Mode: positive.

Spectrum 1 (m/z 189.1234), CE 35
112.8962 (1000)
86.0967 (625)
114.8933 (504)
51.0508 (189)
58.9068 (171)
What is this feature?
Tentative composition C8H17N2O3+. May be an in-source fragment. Much of the strong signal is not assigned to this ion. Elutes at 3.2 min.

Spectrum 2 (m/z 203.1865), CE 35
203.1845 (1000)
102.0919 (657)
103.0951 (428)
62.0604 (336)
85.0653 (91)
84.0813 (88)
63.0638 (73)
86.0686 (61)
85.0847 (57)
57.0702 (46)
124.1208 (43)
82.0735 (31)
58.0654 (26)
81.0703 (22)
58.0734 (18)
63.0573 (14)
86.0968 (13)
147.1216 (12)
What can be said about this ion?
Formula: undetermined. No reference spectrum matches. Elutes at 3.6 min.

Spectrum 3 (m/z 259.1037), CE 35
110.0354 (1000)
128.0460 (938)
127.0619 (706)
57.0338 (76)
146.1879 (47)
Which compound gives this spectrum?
[M+H]+ of C9H14N4O5; best candidate, uncertain: Acadesine, NC(=O)c1ncn(C2OC(CO)C(O)C2O)c1N. Estimated probability 0.64. Elutes at 3.2 min.
Candidates for C9H14N4O5 [M+H]+, with the chance of each: Acadesine, NC(=O)c1ncn(C2OC(CO)C(O)C2O)c1N (0.64) | something else (0.36)
Assigned peaks: 57.0338 C3H5O+ | 110.0354 C4H4N3O+ (C5H11NO4 lost) | 127.0619 C4H7N4O+ (C5H8O4 lost) | 128.0460 C4H6N3O2+ (C5H9NO3 lost)

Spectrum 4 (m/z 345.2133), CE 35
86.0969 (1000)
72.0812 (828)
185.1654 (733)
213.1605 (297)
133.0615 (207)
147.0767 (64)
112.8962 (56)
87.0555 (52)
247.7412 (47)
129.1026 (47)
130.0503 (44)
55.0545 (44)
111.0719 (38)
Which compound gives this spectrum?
Likely formula C15H28N4O5 ([M+H]+, ion C15H29N4O5+). Estimated probability 0.98. Elutes at 3.1 min.
Candidates for C15H28N4O5 [M+H]+, with the chance of each: Val-Leu-Asn, CC(C)CC(NC(=O)C(N)C(C)C)C(=O)NC(CC(N)=O)C(=O)O (0.21) | Val-Ile-Asn, CCC(C)C(NC(=O)C(N)C(C)C)C(=O)NC(CC(N)=O)C(=O)O (0.08) | something else (0.71)
Assigned peaks: 55.0545 C4H7+ | 72.0812 C4H10N+ | 86.0969 C5H12N+ | 87.0555 C3H7N2O+ | 129.1026 C6H13N2O+ | 130.0503 C5H8NO3+ | 133.0615 C4H9N2O3+ | 147.0767 C5H11N2O3+ (C10H18N2O2 lost) | 185.1654 C10H21N2O+ (C5H8N2O4 lost) | 213.1605 C11H21N2O2+ (C4H8N2O3 lost)

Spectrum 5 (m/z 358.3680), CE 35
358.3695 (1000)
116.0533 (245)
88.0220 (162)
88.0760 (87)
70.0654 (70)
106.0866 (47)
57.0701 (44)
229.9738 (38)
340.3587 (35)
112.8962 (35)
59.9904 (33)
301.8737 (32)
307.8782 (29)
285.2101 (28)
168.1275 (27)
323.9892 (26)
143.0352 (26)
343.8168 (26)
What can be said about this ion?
Composition C22H48NO2+; not identified further. Elutes at 1.4 min.

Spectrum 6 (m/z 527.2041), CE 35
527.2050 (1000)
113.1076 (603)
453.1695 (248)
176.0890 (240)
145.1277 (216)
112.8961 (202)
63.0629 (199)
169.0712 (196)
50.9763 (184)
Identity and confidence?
Tentative composition C27H36KO8+. Another ion of the same compound would help confirm this. Much of the strong signal is not assigned to this ion. Elutes at 1.3 min.

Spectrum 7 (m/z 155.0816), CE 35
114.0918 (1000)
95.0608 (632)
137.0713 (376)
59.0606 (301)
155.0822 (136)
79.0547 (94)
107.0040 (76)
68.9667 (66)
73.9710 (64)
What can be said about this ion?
Likely formula C7H10N2O2 ([M+H]+, ion C7H11N2O2+). Estimated probability 0.96. Elutes at 5.5 min.
Candidates for C7H10N2O2 [M+H]+, with the chance of each: 3-(1-methylimidazol-4-yl)propanoic acid, Cn1cnc(CCC(=O)O)c1 (0.07) | 3-(5-methyl-1H-imidazol-4-yl)propanoic acid, Cc1[nH]cnc1CCC(=O)O (0.06) | something else (0.87)
Assigned peaks: 59.0606 C2H7N2+ (C5H4O2 lost) | 79.0547 C6H7+ (CH4N2O2 lost) | 95.0608 C5H7N2+ (C2H4O2 lost) | 137.0713 C7H9N2O+ (H2O lost) | 155.0822 C7H11N2O2+ (precursor)

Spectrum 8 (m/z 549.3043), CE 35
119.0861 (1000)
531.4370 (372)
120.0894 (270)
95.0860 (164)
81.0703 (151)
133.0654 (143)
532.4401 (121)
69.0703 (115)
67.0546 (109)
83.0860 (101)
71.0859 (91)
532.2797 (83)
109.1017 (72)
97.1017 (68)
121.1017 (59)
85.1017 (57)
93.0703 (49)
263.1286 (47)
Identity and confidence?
Formula: undetermined. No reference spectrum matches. The spectrum may be mixed. Elutes at 1.0 min.

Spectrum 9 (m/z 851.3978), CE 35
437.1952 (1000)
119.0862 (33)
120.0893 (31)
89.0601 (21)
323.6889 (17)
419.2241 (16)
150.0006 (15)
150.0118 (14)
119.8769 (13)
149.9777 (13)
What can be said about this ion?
Tentative composition C48H60NaO12+. Estimated probability 0.73. Elutes at 1.2 min.
Assigned peaks: 437.1952 C24H30NaO6+

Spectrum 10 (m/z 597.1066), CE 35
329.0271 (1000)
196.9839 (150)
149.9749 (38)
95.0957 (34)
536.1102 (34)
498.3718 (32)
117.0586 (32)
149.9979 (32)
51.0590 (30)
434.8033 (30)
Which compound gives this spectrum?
Tentative composition C20H23KN8NaO10+. Another ion of the same compound would help confirm this. Estimated probability 0.79. Elutes at 3.5 min.

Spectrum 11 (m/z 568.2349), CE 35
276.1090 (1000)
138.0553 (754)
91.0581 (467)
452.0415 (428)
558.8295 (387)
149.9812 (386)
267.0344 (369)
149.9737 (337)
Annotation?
Composition C22H38N3O14+; not identified further. This scan alone may not settle the call. Estimated probability 0.91. Elutes at 3.0 min.
Assigned peaks: 138.0553 C7H8NO2+ | 267.0344 C6H9N3O9+• | 276.1090 C11H18NO7+

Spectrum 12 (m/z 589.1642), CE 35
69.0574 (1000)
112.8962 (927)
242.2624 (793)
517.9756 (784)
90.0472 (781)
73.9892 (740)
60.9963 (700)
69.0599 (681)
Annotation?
Tentative composition C22H34KN2O14+. Another ion of the same compound would help confirm this. Much of the strong signal is not assigned to this ion. Elutes at 3.0 min.

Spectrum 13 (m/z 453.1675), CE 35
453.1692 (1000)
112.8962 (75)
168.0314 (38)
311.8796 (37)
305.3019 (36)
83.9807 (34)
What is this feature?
Tentative composition C24H30KO6+. Another ion of the same compound would help confirm this. Elutes at 3.2 min.

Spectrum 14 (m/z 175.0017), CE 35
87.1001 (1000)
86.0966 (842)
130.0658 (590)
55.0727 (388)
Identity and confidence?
Tentative composition C5H4KN4O+. Another ion of the same compound would help confirm this. Much of the strong signal is not assigned to this ion. Elutes at 4.7 min.

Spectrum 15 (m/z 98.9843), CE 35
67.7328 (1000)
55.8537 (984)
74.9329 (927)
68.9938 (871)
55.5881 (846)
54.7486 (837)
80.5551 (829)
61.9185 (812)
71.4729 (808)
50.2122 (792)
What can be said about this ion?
Composition H4O4P+; not identified further. May be an in-source fragment. Much of the strong signal is not assigned to this ion. Elutes at 5.4 min.

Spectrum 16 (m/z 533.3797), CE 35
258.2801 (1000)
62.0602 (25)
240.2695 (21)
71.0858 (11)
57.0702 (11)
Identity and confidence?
Ranked ion formulas (unconfirmed): C27H53N2O8+, score 0.87. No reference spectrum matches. Elutes at 3.0 min.

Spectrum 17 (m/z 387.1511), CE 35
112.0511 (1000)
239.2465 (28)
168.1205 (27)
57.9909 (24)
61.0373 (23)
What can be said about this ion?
Tentative composition C15H23N4O8+. Estimated probability 0.51. Elutes at 3.0 min.
Assigned peaks: 112.0511 C4H6N3O+

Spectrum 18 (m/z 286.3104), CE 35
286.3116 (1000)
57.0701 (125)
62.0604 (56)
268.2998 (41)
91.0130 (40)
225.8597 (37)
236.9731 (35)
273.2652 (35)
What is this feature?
Composition C18H40NO+; not identified further. Elutes at 2.7 min.

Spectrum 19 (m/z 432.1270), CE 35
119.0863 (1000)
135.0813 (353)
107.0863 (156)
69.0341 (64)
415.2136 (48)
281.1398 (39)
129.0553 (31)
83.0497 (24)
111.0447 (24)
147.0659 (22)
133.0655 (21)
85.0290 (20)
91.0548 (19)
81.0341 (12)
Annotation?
Ranked ion formulas (unconfirmed): C19H23NNaO9+, score 0.60; C25H22NO4S+, score 0.31. The first would be C19H23NO9 as [M+Na]+. Assuming C19H23NNaO9+: peaks explained: 135.0813 C9H11O+, 119.0863 C9H11+, 107.0863 C8H11+, 69.0341 C4H5O+. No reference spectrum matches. The spectrum may be mixed. Elutes at 1.2 min.

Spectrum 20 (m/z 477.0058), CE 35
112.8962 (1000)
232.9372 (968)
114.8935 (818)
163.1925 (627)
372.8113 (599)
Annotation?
Reads as inorganic or metal-containing ion. Estimated probability 0.65. Elutes at 2.7 min.

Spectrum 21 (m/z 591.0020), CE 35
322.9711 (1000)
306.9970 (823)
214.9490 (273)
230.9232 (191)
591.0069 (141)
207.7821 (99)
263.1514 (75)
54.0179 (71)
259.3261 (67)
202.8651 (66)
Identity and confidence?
Reads as inorganic or metal-containing ion. Estimated probability 0.80. Elutes at 5.3 min.

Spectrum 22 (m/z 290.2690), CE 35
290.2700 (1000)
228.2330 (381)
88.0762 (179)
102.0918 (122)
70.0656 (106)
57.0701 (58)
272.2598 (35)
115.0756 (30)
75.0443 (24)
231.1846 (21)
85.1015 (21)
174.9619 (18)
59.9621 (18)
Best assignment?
Tentatively 2-[decyl-[2-(2-hydroxyethoxy)ethyl]amino]ethanol, CCCCCCCCCCN(CCO)CCOCCO or a related isomer (C16H35NO3, [M+H]+). Likely class: Organonitrogen compounds. Estimated probability 0.69. Elutes at 1.8 min.
Candidates for C16H35NO3 [M+H]+, with the chance of each: 2-[decyl-[2-(2-hydroxyethoxy)ethyl]amino]ethanol, CCCCCCCCCCN(CCO)CCOCCO (0.69) | something else (0.31)
Assigned peaks: 57.0701 C4H9+ | 70.0656 C4H8N+ | 75.0443 C3H7O2+ | 85.1015 C6H13+ | 88.0762 C4H10NO+ | 102.0918 C5H12NO+ (C11H24O2 lost) | 115.0756 C6H11O2+ (C10H25NO lost) | 228.2330 C14H30NO+ (C2H6O2 lost) | 272.2598 C16H34NO2+ (H2O lost) | 290.2700 C16H36NO3+ (precursor)

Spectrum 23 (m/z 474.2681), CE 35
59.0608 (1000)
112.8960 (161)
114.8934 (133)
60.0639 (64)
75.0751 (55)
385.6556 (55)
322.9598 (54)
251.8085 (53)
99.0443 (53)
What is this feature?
Formula: undetermined. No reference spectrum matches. Elutes at 2.5 min.

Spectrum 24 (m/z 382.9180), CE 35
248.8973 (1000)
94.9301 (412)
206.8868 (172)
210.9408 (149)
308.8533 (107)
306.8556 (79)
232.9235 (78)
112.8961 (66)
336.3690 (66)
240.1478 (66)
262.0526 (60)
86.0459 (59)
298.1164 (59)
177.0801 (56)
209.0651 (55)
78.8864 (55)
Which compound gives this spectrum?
Reads as inorganic or metal-containing ion. Estimated probability 0.80. Elutes at 6.0 min.

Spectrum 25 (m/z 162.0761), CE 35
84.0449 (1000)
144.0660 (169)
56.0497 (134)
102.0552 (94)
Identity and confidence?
Tentatively methyl glutamate, COC(=O)C(N)CCC(=O)O or a related isomer (C6H11NO4, [M+H]+). Estimated probability 0.52. Elutes at 3.6 min.
Candidates for C6H11NO4 [M+H]+, with the chance of each: methyl glutamate, COC(=O)C(N)CCC(=O)O (0.36) | something else (0.64)
Assigned peaks: 56.0497 C3H6N+ (C3H6O4 lost) | 84.0449 C4H6NO+ (C2H6O3 lost) | 102.0552 C4H8NO2+ (C2H4O2 lost) | 144.0660 C6H10NO3+ (H2O lost)

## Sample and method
Organism or sample type: Vibrio cholerae
Instrument: Thermo Fusion Orbitrap
Study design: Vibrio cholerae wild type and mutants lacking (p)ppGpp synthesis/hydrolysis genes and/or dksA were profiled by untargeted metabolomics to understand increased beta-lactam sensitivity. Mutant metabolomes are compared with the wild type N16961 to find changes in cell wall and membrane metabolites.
Material: bacterial cells
Method: hilic pos
Strain: N16961 background
Sample: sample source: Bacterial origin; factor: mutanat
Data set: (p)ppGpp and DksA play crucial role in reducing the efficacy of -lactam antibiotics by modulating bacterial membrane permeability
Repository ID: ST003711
